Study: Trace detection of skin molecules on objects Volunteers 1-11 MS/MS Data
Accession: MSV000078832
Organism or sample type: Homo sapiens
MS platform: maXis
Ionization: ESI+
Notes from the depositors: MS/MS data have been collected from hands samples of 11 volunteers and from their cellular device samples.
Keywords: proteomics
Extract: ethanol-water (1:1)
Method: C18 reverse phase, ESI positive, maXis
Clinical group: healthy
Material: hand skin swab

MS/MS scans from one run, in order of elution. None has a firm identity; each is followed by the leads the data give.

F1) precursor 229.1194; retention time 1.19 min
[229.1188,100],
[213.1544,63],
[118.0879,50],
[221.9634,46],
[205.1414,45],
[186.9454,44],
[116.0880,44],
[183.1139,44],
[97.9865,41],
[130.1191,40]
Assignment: Ion formula probably C10H17N2O4+. This scan alone may not settle the call. Much of the strong signal is not assigned to this ion.

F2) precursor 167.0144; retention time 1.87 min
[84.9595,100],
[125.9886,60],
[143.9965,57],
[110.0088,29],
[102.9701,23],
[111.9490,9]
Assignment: Reads as inorganic or metal-containing ion. Estimated probability 0.80.

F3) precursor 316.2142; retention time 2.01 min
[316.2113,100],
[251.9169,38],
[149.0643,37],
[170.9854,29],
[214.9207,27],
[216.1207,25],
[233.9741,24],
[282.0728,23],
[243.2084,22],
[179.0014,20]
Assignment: Ion formula probably C16H30NO5+. This scan alone may not settle the call. Much of the strong signal is not assigned to this ion.

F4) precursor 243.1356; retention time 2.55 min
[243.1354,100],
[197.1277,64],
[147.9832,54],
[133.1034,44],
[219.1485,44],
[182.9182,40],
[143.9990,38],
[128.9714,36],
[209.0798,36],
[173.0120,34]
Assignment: C11H19N2O4+; most likely C11H18N2O4 as [M+H]+. No structure assigned. Much of the strong signal is not assigned to this ion.

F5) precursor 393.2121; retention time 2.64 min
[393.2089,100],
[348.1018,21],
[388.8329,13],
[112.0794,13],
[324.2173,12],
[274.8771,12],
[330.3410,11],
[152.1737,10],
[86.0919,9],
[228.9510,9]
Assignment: Ion formula probably C16H34NaO9+. This ion alone may not settle the call.

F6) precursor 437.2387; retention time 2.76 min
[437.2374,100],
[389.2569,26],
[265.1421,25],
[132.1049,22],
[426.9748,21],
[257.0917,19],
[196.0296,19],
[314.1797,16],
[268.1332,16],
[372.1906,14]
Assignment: Ion formula probably C18H38NaO10+. This ion alone may not settle the call.

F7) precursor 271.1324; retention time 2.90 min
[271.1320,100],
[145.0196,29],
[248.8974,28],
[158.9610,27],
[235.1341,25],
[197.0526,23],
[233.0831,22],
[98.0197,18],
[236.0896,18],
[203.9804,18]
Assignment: Ion formula probably C15H20NaO3+. This ion alone may not settle the call. Much of the strong signal is not assigned to this ion.

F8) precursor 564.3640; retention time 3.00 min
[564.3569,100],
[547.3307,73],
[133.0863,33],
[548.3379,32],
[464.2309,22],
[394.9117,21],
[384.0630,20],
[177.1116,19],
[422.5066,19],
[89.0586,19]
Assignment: Ion formula probably C24H54NO13+.
